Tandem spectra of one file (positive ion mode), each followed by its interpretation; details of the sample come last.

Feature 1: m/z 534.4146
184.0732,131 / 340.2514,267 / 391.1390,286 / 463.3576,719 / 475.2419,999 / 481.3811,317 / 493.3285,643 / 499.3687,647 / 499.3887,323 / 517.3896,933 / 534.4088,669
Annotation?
Tentative composition C32H56NO5+. A better scan would help confirm this. Retention 1.3 min.

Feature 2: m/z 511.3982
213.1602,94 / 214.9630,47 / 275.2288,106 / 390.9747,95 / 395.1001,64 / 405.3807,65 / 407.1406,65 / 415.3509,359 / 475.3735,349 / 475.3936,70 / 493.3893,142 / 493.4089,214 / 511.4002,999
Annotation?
Tentative composition C30H55O6+. This ion alone may not settle the call. Retention 1.3 min.

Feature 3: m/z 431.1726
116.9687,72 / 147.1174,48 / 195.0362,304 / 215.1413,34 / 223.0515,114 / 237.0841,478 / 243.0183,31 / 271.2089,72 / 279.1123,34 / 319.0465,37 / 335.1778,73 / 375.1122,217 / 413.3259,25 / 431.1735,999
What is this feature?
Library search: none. Formula: undetermined. Neutral losses: C4H8 to 375.1122. Small ions: 147.1174 C11H15+. Retention 1.4 min.

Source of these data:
Study organism: Homo sapiens/Rattus norvegicus
This injection: method: QTOF positive mode
Project: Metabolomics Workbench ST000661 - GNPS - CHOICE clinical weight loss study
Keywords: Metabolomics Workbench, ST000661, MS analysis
